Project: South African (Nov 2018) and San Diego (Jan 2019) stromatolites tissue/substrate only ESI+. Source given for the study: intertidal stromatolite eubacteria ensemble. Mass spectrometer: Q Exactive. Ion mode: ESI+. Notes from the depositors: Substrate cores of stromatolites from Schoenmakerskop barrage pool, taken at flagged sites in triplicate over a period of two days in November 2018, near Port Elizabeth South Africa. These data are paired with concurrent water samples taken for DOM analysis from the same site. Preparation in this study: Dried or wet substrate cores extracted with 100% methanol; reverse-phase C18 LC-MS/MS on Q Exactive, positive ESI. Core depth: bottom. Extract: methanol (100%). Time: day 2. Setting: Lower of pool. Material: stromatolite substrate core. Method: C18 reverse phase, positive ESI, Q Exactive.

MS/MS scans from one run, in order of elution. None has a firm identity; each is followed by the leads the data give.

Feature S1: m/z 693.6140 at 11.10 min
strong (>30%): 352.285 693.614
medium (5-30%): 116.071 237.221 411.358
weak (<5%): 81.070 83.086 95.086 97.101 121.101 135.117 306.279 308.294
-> Ranked ion formulas (unconfirmed): C42H81N2O5+ (score 0.69, explains 100%). Assuming C42H81N2O5+: fragment formulas: 411.358 C24H47N2O3+, 352.285 C21H38NO3+, 306.279 C20H36NO+, 237.221 C16H29O+, 121.101 C9H13+, 116.071 C5H10NO2+, 97.101 C7H13+, 83.086 C6H11+, 81.070 C6H9+.

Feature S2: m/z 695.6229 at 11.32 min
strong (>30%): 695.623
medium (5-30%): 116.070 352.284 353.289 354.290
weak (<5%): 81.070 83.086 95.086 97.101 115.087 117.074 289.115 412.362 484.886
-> Small ions: 116.070 C5H10NO2+, 115.087 C5H11N2O+, 97.101 C7H13+, 95.086 C7H11+, 83.086 C6H11+, 81.070 C6H9+.

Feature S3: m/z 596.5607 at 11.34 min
strong (>30%): 310.310 [C20H40NO+] 560.538 [C37H70NO2+ (2 H2O lost)] 578.550 [C37H72NO3+ (H2O lost)]
medium (5-30%): 81.070 [C6H9+] 95.085 [C7H11+] 97.101 [C7H13+] 107.086 [C8H11+] 109.101 [C8H13+] 268.100 268.263 [C17H34NO+] 274.104 286.273 289.089 292.300 [C20H38N+] 596.560 [C37H74NO4+ precursor]
-> Tentatively the lipid Cer 37:1;O3 (C37H73NO4, [M+H]+).

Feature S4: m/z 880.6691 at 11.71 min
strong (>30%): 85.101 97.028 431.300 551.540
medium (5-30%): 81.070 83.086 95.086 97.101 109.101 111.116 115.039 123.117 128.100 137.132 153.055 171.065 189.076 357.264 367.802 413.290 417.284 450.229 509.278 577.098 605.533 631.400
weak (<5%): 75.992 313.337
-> Small ions: 153.055 C8H9O3+, 137.132 C10H17+, 123.117 C9H15+, 115.039 C5H7O3+, 111.116 C8H15+, 109.101 C8H13+, 97.101 C7H13+, 97.028 C5H5O2+, 95.086 C7H11+, 85.101 C6H13+, 83.086 C6H11+, 81.070 C6H9+.

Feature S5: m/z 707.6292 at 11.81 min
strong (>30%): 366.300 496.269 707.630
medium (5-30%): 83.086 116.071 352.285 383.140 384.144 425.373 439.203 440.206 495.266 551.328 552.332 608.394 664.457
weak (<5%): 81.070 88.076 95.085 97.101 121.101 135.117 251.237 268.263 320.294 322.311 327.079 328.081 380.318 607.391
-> Small ions: 121.101 C9H13+, 116.071 C5H10NO2+, 97.101 C7H13+, 95.085 C7H11+, 83.086 C6H11+, 81.070 C6H9+.

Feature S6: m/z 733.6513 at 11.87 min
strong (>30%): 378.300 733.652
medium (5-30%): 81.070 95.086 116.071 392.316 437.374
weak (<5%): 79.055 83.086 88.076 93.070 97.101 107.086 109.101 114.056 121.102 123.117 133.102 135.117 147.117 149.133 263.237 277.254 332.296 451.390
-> Small ions: 135.117 C10H15+, 121.102 C9H13+, 116.071 C5H10NO2+, 109.101 C8H13+, 107.086 C8H11+, 97.101 C7H13+, 95.086 C7H11+, 93.070 C7H9+, 88.076 C4H10NO+, 83.086 C6H11+, 81.070 C6H9+.

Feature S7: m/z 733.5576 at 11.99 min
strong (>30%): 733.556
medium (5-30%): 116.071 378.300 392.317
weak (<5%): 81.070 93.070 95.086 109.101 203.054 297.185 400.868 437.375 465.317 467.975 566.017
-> Ion formula probably C42H78NaO8+. Another ion of the same compound would help confirm this.

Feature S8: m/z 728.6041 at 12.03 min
strong (>30%): 81.070 [C6H9+] 83.085 [C6H11+] 95.085 [C7H11+] 97.101 [C7H13+] 109.101 [C8H13+] 123.117 [C9H15+]
medium (5-30%): 85.101 [C6H13+] 111.117 [C8H15+] 121.101 [C9H13+] 125.132 [C9H17+] 135.116 [C10H15+] 137.132 [C10H17+] 149.134 151.148 [C11H19+] 163.148 [C12H19+] 165.164 [C12H21+] 233.227 [C17H29+] 251.237 [C17H31O+] 263.274 [C19H35+] 281.283 [C19H37O+]
weak (<5%): 85.065 [C5H9O+] 94.912 107.085 [C8H11+] 139.112 [C9H15O+] 188.240 202.926 207.968
-> Ion formula probably C42H82NO8+.

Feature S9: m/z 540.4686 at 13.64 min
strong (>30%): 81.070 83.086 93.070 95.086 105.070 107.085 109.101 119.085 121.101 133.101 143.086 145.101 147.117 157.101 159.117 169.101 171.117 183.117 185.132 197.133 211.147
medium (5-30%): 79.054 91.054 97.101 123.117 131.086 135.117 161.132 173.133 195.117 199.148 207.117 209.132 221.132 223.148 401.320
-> Small ions: 173.133 C13H17+, 171.117 C13H15+, 169.101 C13H13+, 161.132 C12H17+, 159.117 C12H15+, 157.101 C12H13+, 147.117 C11H15+, 145.101 C11H13+, 143.086 C11H11+, 135.117 C10H15+, 133.101 C10H13+, 131.086 C10H11+, 123.117 C9H15+, 121.101 C9H13+, 119.085 C9H11+, 109.101 C8H13+, 107.085 C8H11+, 105.070 C8H9+, 97.101 C7H13+, 95.086 C7H11+, 93.070 C7H9+, 91.054 C7H7+, 83.086 C6H11+, 81.070 C6H9+, 79.054 C6H7+. Commonly read as 91.054 (benzyl or tropylium), though other structures fit.
